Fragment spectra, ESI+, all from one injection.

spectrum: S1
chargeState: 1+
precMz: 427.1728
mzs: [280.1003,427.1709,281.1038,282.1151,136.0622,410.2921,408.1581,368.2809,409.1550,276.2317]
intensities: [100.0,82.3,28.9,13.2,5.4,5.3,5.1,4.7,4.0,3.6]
Ion formula probably C22H28NaO7+. This ion alone may not settle the call. RT = 4.0 min

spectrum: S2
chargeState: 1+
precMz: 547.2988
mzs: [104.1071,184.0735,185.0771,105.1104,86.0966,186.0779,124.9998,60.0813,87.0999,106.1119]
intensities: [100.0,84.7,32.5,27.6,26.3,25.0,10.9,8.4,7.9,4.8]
Small ions: 104.1071 C5H14NO+, 86.0966 C5H12N+, 60.0813 C3H10N+. RT = 6.0 min

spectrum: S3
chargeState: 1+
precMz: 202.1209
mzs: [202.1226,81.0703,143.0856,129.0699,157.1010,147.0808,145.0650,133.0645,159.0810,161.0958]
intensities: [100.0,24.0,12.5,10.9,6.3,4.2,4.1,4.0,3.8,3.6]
Small ions: 157.1010 C12H13+, 143.0856 C11H11+, 129.0699 C10H9+, 81.0703 C6H9+. RT = 4.1 min

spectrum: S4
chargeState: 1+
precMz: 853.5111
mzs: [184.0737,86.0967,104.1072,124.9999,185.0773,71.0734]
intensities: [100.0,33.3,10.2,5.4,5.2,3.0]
Small ions: 104.1072 C5H14NO+, 86.0967 C5H12N+. RT = 6.8 min

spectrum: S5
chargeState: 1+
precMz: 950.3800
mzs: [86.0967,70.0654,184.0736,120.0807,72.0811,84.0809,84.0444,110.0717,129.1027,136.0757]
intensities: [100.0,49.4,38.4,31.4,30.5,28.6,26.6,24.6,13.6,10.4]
Small ions: 120.0807 C8H10N+, 86.0967 C5H12N+, 84.0809 C5H10N+, 72.0811 C4H10N+, 70.0654 C4H8N+. RT = 5.4 min

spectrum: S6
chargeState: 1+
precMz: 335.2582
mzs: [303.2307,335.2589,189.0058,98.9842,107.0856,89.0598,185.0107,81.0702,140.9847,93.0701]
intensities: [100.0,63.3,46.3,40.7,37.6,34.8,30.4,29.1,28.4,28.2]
Peaks explained: 107.0856 C8H11+, 93.0701 C7H9+, 81.0702 C6H9+. Ion formula probably C21H35O3+. RT = 6.3 min

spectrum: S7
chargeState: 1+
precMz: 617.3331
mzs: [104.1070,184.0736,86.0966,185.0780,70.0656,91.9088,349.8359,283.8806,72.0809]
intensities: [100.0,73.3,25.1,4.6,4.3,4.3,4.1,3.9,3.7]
Small ions: 104.1070 C5H14NO+, 86.0966 C5H12N+. RT = 4.9 min

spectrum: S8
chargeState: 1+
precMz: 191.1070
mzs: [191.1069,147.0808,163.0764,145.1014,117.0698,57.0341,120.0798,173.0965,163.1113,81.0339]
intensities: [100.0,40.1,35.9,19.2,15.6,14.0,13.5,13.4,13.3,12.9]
Precursor loses H2O to 173.0965, CO to 163.1113, C2H4 to 163.0764, CH2O2 to 145.1014. Small ions: 145.1014 C11H13+, 117.0698 C9H9+, 81.0339 C5H5O+, 57.0341 C3H5O+. RT = 2.1 min

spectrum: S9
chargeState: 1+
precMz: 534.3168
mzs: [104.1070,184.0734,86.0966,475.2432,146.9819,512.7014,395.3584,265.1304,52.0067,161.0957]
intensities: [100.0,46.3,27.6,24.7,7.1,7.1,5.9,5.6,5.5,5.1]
Main product ions: 475.2432 C21H41NaO8P+, 161.0957 C11H13O+, 146.9819 C2H5NaO4P+, 104.1070 C5H14NO+, 86.0966 C5H12N+. Tentatively the lipid LPC 16:0;O (C24H50NO8P, [M+Na]+). Confidence 0.94. RT = 4.8 min

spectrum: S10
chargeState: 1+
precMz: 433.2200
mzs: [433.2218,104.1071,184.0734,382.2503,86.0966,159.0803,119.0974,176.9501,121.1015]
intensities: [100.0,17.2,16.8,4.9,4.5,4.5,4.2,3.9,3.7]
Small ions: 121.1015 C9H13+, 104.1071 C5H14NO+, 86.0966 C5H12N+. RT = 4.1 min

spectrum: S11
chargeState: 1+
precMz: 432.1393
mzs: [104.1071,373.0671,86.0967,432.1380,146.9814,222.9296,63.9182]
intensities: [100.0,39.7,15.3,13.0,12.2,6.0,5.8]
Candidate ion formulas, none certain: C16H28NNaO9P+ (83% of fragment height). The first would be C16H28NO9P as [M+Na]+. If C16H28NNaO9P+: assigned ions: 373.0671 C13H19NaO9P+, 104.1071 C5H14NO+, 86.0967 C5H12N+. Precursor loses C3H9N to 373.0671. RT = 0.6 min

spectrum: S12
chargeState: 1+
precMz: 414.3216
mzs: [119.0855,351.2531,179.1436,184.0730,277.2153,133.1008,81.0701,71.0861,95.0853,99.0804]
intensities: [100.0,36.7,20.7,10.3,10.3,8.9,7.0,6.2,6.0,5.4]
Fragment formulas: 351.2531 C21H35O4+, 119.0855 C9H11+. Ion formula probably C23H44NO5+. Confidence 0.65. RT = 6.0 min

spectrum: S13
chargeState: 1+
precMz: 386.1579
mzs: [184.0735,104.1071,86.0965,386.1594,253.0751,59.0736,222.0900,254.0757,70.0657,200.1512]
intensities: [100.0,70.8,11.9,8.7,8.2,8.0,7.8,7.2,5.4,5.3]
Tentatively the lipid LPC 6:1;O2 (C14H28NO9P, [M+H]+). Confidence 0.57. RT = 0.5 min

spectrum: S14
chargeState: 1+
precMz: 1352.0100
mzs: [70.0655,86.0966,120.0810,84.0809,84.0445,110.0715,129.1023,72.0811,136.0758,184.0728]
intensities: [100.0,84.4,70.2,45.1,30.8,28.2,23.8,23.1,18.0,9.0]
Small ions: 120.0810 C8H10N+, 86.0966 C5H12N+, 84.0809 C5H10N+, 84.0445 C4H6NO+, 70.0655 C4H8N+. RT = 4.8 min

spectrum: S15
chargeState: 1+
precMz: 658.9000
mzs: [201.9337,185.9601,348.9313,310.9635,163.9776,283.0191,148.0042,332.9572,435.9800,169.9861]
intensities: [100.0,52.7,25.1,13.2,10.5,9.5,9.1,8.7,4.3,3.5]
Reads as inorganic or metal-containing ion. Confidence 0.80. RT = 0.3 min

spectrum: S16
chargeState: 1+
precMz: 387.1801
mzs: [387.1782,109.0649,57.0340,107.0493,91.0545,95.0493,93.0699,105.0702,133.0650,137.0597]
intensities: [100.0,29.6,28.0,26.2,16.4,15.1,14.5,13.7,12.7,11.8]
Small ions: 109.0649 C7H9O+, 107.0493 C7H7O+, 95.0493 C6H7O+, 91.0545 C7H7+, 57.0340 C3H5O+. RT = 4.0 min

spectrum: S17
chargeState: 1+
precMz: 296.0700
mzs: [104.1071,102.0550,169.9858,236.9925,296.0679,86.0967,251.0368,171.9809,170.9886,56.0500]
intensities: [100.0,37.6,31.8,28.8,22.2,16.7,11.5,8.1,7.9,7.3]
Small ions: 102.0550 C4H8NO2+, 86.0967 C5H12N+, 56.0500 C3H6N+. RT = 0.3 min

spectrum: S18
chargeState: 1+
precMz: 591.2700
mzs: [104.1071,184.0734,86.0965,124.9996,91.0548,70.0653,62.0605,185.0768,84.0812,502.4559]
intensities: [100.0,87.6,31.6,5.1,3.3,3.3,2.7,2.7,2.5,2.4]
Candidate ion formulas, none certain: C33H39N2O8+ (86% of fragment height). Small ions: 104.1071 C5H14NO+, 86.0965 C5H12N+. RT = 4.1 min

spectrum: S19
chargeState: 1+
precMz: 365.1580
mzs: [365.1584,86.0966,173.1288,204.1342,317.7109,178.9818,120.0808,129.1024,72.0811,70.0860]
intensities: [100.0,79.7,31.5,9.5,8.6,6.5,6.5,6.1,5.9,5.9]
Small ions: 173.1288 C8H17N2O2+, 129.1024 C6H13N2O+, 120.0808 C8H10N+, 86.0966 C5H12N+, 72.0811 C4H10N+. RT = 2.5 min

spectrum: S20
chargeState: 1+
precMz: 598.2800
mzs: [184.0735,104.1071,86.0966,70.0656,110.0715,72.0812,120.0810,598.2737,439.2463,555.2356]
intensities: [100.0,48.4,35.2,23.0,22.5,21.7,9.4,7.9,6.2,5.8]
Small ions: 110.0715 C5H8N3+, 104.1071 C5H14NO+, 86.0966 C5H12N+, 72.0812 C4H10N+, 70.0656 C4H8N+. RT = 4.1 min

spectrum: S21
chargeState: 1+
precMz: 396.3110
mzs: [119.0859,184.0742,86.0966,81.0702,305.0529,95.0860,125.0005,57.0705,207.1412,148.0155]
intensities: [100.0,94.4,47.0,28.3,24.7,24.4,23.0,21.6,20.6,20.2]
Small ions: 119.0859 C9H11+, 95.0860 C7H11+, 86.0966 C5H12N+, 81.0702 C6H9+, 57.0705 C4H9+. RT = 6.6 min

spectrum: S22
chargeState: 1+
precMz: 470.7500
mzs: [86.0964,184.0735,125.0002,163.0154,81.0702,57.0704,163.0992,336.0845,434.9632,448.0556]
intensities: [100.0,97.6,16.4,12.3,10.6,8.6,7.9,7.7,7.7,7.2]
Small ions: 86.0964 C5H12N+, 81.0702 C6H9+, 57.0704 C4H9+. RT = 6.6 min

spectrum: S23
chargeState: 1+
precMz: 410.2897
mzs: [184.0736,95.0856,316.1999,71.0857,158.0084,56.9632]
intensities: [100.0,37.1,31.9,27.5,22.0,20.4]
Small ions: 95.0856 C7H11+, 71.0857 C5H11+. RT = 5.9 min

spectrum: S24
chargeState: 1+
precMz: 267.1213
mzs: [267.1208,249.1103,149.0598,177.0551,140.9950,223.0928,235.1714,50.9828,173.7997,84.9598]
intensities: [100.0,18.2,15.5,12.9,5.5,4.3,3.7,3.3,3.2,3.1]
Ion formula probably C12H20NaO5+. Confidence 0.67. RT = 2.2 min

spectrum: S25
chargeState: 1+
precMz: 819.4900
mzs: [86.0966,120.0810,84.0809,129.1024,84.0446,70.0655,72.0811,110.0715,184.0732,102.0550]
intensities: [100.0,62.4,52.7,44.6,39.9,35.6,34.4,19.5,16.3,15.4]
Small ions: 129.1024 C6H13N2O+, 120.0810 C8H10N+, 86.0966 C5H12N+, 84.0809 C5H10N+, 84.0446 C4H6NO+. RT = 4.9 min

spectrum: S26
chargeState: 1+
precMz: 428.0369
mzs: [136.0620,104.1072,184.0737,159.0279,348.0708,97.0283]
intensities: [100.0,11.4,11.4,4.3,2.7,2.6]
[M+H]+ of C10H15N5O10P2; best candidate, uncertain: Adenosine 5'-diphosphate, Nc1ncnc2c1ncn2C1OC(COP(=O)(O)OP(=O)(O)O)C(O)C1O. Confidence 0.68. RT = 0.4 min.
Candidates for C10H15N5O10P2 [M+H]+, with the chance of each: Adenosine 5'-diphosphate, Nc1ncnc2c1ncn2C1OC(COP(=O)(O)OP(=O)(O)O)C(O)C1O 0.68; Adenosine 3',5'-diphosphate, Nc1ncnc2c1ncn2C1OC(COP(=O)(O)O)C(OP(=O)(O)O)C1O 0.05; not listed 0.27

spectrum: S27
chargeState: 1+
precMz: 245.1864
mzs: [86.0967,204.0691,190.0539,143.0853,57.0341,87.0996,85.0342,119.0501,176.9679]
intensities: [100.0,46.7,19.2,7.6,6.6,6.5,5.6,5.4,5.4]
Assigned ions: 119.0501 C8H7O+, 86.0967 C5H12N+, 57.0341 C3H5O+. C12H25N2O3+; most likely C12H24N2O3 as [M+H]+. No structure assigned. Class: Carboxylic acids and derivatives. Confidence 0.84. RT = 2.3 min.
Candidates for C12H24N2O3 [M+H]+, with the chance of each: Leucylleucine, CC(C)CC(N)C(=O)NC(CC(C)C)C(=O)O 0.46; not listed 0.54

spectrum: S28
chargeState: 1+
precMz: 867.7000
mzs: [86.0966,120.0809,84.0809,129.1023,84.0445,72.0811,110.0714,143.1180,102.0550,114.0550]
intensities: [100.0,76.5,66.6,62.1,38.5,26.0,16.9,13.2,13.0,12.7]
Small ions: 129.1023 C6H13N2O+, 120.0809 C8H10N+, 86.0966 C5H12N+, 84.0809 C5H10N+, 84.0445 C4H6NO+. RT = 4.3 min

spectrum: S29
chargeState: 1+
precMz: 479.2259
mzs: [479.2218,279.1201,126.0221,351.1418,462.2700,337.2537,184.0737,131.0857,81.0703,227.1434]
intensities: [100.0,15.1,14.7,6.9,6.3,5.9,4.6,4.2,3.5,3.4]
Small ions: 131.0857 C10H11+, 81.0703 C6H9+. RT = 4.3 min

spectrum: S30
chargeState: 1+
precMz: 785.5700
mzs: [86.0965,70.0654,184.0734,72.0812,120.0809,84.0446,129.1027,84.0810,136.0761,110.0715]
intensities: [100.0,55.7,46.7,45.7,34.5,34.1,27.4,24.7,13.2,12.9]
Small ions: 120.0809 C8H10N+, 86.0965 C5H12N+, 84.0446 C4H6NO+, 72.0812 C4H10N+, 70.0654 C4H8N+. RT = 5.3 min

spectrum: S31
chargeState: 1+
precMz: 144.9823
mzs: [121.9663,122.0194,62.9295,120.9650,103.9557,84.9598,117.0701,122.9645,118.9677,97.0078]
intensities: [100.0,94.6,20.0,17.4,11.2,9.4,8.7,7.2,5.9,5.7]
Reads as inorganic or metal-containing ion. Confidence 0.80. RT = 6.2 min

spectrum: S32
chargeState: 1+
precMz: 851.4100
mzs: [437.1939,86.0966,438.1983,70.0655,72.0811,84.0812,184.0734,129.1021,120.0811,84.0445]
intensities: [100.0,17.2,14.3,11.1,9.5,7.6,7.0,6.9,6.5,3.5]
Small ions: 129.1021 C6H13N2O+, 86.0966 C5H12N+, 84.0812 C5H10N+, 72.0811 C4H10N+, 70.0655 C4H8N+. RT = 5.6 min

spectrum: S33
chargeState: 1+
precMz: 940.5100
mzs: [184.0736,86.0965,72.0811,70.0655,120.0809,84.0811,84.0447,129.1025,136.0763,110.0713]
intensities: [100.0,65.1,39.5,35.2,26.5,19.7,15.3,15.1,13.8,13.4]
Small ions: 120.0809 C8H10N+, 86.0965 C5H12N+, 84.0811 C5H10N+, 72.0811 C4H10N+, 70.0655 C4H8N+. RT = 5.4 min

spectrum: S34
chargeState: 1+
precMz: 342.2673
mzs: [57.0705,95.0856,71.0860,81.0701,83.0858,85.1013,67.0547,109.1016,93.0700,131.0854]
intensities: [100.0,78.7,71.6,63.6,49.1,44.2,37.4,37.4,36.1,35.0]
Small ions: 95.0856 C7H11+, 83.0858 C6H11+, 81.0701 C6H9+, 71.0860 C5H11+, 57.0705 C4H9+. RT = 7.1 min

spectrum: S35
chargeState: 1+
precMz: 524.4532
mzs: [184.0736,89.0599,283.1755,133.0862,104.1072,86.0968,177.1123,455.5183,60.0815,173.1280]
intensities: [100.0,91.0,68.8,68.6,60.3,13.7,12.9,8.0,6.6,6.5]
Small ions: 133.0862 C6H13O3+, 104.1072 C5H14NO+, 89.0599 C4H9O2+, 86.0968 C5H12N+. RT = 7.8 min

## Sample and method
Source: Mus musculus
Instrument: Q Exactive
Preparation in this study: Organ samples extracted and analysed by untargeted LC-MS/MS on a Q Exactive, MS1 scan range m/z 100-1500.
Sex: female
Dataset: ABX 3D Mouse Plates 22-28
Tags: 3DMouse
Accession: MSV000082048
